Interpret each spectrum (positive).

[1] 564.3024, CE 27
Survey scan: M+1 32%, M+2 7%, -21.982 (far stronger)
Strong (> 10 %): 86.0960 [C5H12N+] 146.9808 [C2H5NaO4P+] 359.2557 381.2374 505.2292 [C25H39NaO7P+ loss of C3H9N] 564.3032 [C28H48NNaO7P+ (precursor)] | Weak (≤ 10 %): 89.1066 104.1062 184.0720 335.2558 381.2094
Annotation: Likely the lipid LPC 20:5 (C28H48NO7P, [M+Na]+). A better scan would help confirm this. RT = 100 s

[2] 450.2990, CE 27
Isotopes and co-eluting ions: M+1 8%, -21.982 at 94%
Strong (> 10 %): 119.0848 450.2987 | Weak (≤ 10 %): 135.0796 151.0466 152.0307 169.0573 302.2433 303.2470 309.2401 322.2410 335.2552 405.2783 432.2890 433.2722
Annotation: Ion formula probably C23H42N2NaO5+. The selected precursor is its M+1 isotope peak. RT = 102 s

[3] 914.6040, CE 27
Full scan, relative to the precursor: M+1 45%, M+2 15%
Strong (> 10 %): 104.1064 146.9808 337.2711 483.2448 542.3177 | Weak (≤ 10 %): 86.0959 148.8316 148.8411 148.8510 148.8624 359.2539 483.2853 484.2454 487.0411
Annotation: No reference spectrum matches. Formula: undetermined. By mass alone: 104.1064 C5H14NO+, 86.0959 C5H12N+. Commonly read as 104.1064 (choline), though other structures fit. RT = 163 s

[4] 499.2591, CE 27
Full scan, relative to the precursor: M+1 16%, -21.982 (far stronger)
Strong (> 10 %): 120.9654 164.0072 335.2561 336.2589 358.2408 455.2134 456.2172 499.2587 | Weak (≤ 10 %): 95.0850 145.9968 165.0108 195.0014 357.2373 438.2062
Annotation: Likely the lipid LPE 18:3 (C23H42NO7P, [M+Na]+). The selected precursor is its M+1 isotope peak. RT = 105 s

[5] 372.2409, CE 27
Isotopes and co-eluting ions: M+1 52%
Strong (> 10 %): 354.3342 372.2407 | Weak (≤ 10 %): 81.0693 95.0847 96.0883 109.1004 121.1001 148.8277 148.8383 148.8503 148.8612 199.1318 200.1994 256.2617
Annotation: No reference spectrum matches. Formula: undetermined. By mass alone: 109.1004 C8H13+, 95.0847 C7H11+, 81.0693 C6H9+. RT = 68 s

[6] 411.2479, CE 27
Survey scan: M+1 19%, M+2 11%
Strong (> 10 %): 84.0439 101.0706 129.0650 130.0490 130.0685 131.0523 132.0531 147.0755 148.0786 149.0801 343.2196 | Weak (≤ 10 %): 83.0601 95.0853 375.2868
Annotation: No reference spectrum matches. Formula: undetermined. By mass alone: 130.0490 C5H8NO3+, 101.0706 C4H9N2O+, 95.0853 C7H11+, 84.0439 C4H6NO+, 83.0601 C4H7N2+. Commonly read as 84.0439 (glutamate or glutamine fragment), though other structures fit. RT = 168 s

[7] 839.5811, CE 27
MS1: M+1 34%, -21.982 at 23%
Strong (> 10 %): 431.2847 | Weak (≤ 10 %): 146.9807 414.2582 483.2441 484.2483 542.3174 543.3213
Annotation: Ion formula probably C46H80N4NaO8+. This ion alone may not settle the call. RT = 150 s

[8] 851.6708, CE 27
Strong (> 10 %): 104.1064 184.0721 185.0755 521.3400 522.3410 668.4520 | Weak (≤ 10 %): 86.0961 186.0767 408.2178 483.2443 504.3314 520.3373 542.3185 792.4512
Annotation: Likely the lipid PC O-42:5 (C50H92NO7P, [M+H]+). The selected precursor is its M+1 isotope peak. RT = 164 s

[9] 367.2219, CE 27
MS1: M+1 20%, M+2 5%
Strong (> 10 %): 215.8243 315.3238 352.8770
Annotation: Ion formula probably C19H36KO4+. This ion alone may not settle the call. RT = 126 s

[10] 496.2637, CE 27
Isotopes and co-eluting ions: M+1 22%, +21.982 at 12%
Strong (> 10 %): 311.2557 [C19H35O3+] | Weak (≤ 10 %): 81.0695 95.0851 97.1008 121.1004 135.1161 219.2090 237.2197 324.2508 337.2708 355.2816 [C21H39O4+]
Annotation: Composition C22H43NO9P+; not identified further. Likely class: Glycerophospholipids. A better scan would help confirm this. RT = 92 s

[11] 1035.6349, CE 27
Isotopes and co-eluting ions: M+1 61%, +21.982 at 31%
Strong (> 10 %): 184.0721 [C5H15NO4P+] 518.3207 | Weak (≤ 10 %): 86.0960 500.3099
Annotation: Tentatively the lipid LPC 18:3 (C26H48NO7P, [2M+H]+). This ion alone may not settle the call. RT = 103 s

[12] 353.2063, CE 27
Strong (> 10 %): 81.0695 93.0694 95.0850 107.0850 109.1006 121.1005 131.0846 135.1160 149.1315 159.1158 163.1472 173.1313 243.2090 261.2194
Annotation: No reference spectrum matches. Formula: undetermined. By mass alone: 163.1472 C12H19+, 159.1158 C12H15+, 149.1315 C11H17+, 135.1160 C10H15+, 131.0846 C10H11+, 121.1005 C9H13+, 109.1006 C8H13+, 107.0850 C8H11+, 95.0850 C7H11+, 93.0694 C7H9+, 81.0695 C6H9+. The spectrum may be mixed. RT = 95 s

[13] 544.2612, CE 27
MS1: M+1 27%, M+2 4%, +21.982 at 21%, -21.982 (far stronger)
Strong (> 10 %): 120.9654 184.0721 185.0757 186.0764 207.9967 [C3H8NNaO6P+] 337.2714 | Weak (≤ 10 %): 110.0207 359.2541 457.2296 544.2652 [C24H44NNaO9P+ (precursor)]
Annotation: Ion formula probably C24H44NNaO9P+. This ion alone may not settle the call. RT = 100 s

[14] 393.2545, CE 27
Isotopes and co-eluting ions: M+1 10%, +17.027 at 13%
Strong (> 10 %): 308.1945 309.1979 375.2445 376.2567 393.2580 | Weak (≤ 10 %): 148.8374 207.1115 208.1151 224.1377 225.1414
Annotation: Ion formula probably C21H34N3O4+. The selected precursor is its M+1 isotope peak. RT = 86 s

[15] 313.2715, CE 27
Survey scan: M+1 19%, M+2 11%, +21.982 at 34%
Strong (> 10 %): 81.0695 [C6H9+] 83.0850 [C6H11+] 85.1008 [C6H13+] 95.0850 [C7H11+] 97.1005 [C7H13+] 109.1005 [C8H13+] 121.1003 [C9H13+] 123.1159 [C9H15+] 148.8406 148.8518 257.2459 [C16H33O2+ loss of C3H4O] 285.2876 313.2711 [C19H37O3+ (precursor)] | Weak (≤ 10 %): 148.8620
Annotation: Tentatively the lipid MG 16:0 (C19H38O4, [M+H-H2O]+). RT = 126 s

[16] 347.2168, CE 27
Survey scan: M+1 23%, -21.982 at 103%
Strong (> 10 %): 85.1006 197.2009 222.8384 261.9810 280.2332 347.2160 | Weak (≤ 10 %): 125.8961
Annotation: Composition C19H32NaO4+; not identified further. This ion alone may not settle the call. RT = 131 s

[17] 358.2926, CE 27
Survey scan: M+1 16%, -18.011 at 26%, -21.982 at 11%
Strong (> 10 %): 82.0900 85.0279 [C4H5O2+] 95.0847 [C7H11+] 97.0641 [C6H9O+] 115.0747 [C6H11O2+] 121.1000 [C9H13+] 133.1003 [C10H13+] 173.0177 299.2202 [C17H31O4+ loss of C3H9N] 300.0626 310.2147 358.2917 [C20H40NO4+ (precursor)] | Weak (≤ 10 %): 175.1737 222.7640
Annotation: Ion formula probably C20H40NO4+. A better scan would help confirm this. RT = 92 s

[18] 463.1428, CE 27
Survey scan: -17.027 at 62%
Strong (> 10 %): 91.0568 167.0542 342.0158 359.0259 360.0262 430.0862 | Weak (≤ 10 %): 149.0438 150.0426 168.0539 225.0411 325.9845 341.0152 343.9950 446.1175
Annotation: Reads as siloxane background ion. A better scan would help confirm this. RT = 93 s

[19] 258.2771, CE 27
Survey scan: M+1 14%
Strong (> 10 %): 258.2772 [C16H36NO+ (precursor)] | Weak (≤ 10 %): 85.1005 [C6H13+] 86.0958 [C5H12N+] 90.0909 [C4H12NO+] 104.1062 [C5H14NO+] 210.2198 [C14H28N+ loss of C2H8O] 223.1674 240.2302 240.2668 [C16H34N+ loss of H2O]
Annotation: Ion formula probably C16H36NO+. RT = 73 s

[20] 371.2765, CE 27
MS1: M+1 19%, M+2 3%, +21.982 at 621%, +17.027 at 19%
Strong (> 10 %): 81.0695 [C6H9+] 95.0851 [C7H11+] 107.0850 [C8H11+] 109.1006 [C8H13+] 125.0952 [C8H13O+] 135.1160 [C10H15+] 137.1317 [C10H17+] 149.1317 [C11H17+] 153.1264 [C10H17O+] 243.2090 [C18H27+] 261.2194 [C18H29O+] 268.2616 279.2298 [C18H31O2+ loss of C3H8O3] 353.2658 [C21H37O4+ loss of H2O]
Annotation: Composition C21H39O5+; not identified further. This ion alone may not settle the call. RT = 124 s

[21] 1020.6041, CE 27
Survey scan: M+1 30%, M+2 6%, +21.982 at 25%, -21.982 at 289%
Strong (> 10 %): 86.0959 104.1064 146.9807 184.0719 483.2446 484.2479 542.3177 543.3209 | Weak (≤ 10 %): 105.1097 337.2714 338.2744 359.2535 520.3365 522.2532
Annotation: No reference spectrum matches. Formula: undetermined. By mass alone: 104.1064 C5H14NO+, 86.0959 C5H12N+. Commonly read as 104.1064 (choline), though other structures fit. RT = 157 s

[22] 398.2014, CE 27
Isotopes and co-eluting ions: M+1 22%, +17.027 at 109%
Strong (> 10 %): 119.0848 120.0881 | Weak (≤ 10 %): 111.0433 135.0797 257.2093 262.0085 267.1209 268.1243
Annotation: Ion formula probably C24H29O5+. The selected precursor is its M+1 isotope peak. RT = 69 s

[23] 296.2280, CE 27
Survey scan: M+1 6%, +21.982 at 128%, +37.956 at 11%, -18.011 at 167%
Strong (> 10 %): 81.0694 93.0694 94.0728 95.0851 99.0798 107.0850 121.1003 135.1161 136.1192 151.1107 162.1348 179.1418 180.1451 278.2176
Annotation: Composition C18H31O3+; not identified further. The selected precursor is its M+1 isotope peak. RT = 129 s

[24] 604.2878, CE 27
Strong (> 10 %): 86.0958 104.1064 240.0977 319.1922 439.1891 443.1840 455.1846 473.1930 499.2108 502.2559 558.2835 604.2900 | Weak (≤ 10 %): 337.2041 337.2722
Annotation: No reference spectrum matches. Ranked ion formulas (unconfirmed): C35H42NO8+ 0.09. By mass alone: 104.1064 C5H14NO+, 86.0958 C5H12N+. Commonly read as 104.1064 (choline), 86.0958 (leucine or isoleucine immonium), though other structures fit. RT = 140 s

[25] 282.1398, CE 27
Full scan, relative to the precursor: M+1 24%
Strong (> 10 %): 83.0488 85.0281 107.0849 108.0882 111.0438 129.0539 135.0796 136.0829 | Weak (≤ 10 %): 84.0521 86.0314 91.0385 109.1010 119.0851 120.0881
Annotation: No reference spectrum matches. Formula: undetermined. By mass alone: 85.0281 C4H5O2+. RT = 71 s

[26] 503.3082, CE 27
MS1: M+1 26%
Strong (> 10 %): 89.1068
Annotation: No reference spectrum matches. Ranked ion formulas (unconfirmed): C23H43N4O8+ 0.08. By mass alone: 89.1068 C4H13N2+. RT = 82 s

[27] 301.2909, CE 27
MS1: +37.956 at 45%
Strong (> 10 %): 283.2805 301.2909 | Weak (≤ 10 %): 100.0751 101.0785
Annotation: Ion formula probably C18H38NO2+. The selected precursor is its M+1 isotope peak. RT = 118 s

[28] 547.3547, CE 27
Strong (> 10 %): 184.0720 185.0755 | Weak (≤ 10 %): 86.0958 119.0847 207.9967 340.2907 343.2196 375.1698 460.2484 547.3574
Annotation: Ion formula probably C28H53NO7P+. The selected precursor is its M+1 isotope peak. RT = 164 s

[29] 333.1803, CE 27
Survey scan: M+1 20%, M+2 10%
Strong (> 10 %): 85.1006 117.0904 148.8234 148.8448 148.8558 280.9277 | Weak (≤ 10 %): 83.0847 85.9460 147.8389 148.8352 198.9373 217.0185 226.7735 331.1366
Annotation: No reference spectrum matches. Formula: undetermined. By mass alone: 85.1006 C6H13+, 83.0847 C6H11+. RT = 128 s

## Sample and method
Source: Helicoverpa armigera
Instrument: Thermo Fusion Tribrid Orbitrap
Study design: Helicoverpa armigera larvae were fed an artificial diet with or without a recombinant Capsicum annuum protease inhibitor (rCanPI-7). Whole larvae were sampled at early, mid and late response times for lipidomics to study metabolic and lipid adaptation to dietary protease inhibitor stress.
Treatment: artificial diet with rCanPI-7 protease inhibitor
Medium: artificial diet
Material: whole larvae
Time: early response (0.5-6 h)
Method: positive mode
Dataset: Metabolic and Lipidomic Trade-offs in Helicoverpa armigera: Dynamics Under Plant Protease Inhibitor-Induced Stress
